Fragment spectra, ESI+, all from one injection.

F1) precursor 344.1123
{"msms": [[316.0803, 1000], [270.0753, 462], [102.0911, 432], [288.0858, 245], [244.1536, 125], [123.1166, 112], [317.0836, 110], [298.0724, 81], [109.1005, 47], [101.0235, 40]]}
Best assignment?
Best ion formula, uncertain: C18H18NO6+. Confidence 0.74. Elutes at 4.1 min.
Peak assignments: 316.0803: C16H14NO6+; 288.0858: C15H14NO5+; 270.0753: C15H12NO4+; 109.1005: C8H13+

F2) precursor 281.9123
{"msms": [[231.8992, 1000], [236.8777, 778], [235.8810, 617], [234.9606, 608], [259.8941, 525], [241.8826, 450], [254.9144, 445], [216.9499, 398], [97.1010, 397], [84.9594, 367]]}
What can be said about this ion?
No formula scored well. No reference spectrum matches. Elutes at 12.2 min.

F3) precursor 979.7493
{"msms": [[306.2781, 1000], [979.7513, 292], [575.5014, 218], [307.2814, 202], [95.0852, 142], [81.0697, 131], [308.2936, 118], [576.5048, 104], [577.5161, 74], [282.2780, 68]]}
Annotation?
Small ions: 95.0852 C7H11+, 81.0697 C6H9+. No formula scored well. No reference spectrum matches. Elutes at 11.1 min.

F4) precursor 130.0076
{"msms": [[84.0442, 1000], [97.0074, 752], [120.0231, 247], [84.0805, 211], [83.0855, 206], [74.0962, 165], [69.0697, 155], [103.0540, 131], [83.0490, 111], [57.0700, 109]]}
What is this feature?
No formula scored well. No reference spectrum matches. Elutes at 2.6 min.

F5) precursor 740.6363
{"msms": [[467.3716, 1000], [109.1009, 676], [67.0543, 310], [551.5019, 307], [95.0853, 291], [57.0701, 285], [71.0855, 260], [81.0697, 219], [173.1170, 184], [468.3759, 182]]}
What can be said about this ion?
Best ion formula, uncertain: C44H86NO7+. Elutes at 10.1 min.
Peak assignments: 551.5019: C35H67O4+; 467.3716: C28H51O5+; 173.1170: C9H17O3+; 109.1009: C8H13+; 95.0853: C7H11+; 81.0697: C6H9+; 71.0855: C5H11+; 67.0543: C5H7+; 57.0701: C4H9+

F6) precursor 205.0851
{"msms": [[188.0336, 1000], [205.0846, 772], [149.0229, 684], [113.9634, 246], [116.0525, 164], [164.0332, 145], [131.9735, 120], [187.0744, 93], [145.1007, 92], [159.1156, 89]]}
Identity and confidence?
Best ion formula, uncertain: C12H13O3+. Elutes at 7.0 min.

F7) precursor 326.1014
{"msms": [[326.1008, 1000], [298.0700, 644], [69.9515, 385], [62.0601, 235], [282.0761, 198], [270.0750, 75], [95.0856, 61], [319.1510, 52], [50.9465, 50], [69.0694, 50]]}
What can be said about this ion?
Best ion formula, uncertain: C18H16NO5+. This scan alone may not settle the call. Confidence 0.87. Elutes at 2.9 min.
Peak assignments: 326.1008: C18H16NO5+ precursor; 298.0700: C16H12NO5+; 282.0761: C16H12NO4+; 270.0750: C15H12NO4+; 69.0694: C5H9+; 62.0601: C2H8NO+

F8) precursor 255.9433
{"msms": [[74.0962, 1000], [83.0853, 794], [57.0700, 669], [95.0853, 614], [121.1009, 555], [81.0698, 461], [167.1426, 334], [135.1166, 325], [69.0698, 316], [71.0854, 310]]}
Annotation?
No formula scored well. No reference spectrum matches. Elutes at 3.6 min.

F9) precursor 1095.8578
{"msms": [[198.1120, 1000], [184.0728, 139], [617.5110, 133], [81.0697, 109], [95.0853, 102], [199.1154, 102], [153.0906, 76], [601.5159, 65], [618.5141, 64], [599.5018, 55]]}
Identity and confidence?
Small ions: 153.0906 C9H13O2+, 95.0853 C7H11+, 81.0697 C6H9+. No formula scored well. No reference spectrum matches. Elutes at 9.4 min.

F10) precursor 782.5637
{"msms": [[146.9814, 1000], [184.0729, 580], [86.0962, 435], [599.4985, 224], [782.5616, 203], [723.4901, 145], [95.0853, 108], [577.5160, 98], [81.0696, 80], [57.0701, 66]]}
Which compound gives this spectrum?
Likely formula C42H82NO8P ([M+Na]+, ion C42H82NNaO8P+). Likely class: Glycerophospholipids. Confidence 0.73. Elutes at 10.0 min.
Peak assignments: 782.5616: C42H82NNaO8P+ precursor; 723.4901: C39H73NaO8P+; 599.4985: C37H68NaO4+; 146.9814: C2H5NaO4P+; 95.0853: C7H11+; 86.0962: C5H12N+; 81.0696: C6H9+; 57.0701: C4H9+

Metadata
MS platform: Q Exactive
Run type: blank
Method: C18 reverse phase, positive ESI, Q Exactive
Title: Chemical and Genetic Fungal Diversity
Tags: LCMS, ALTERNARIA
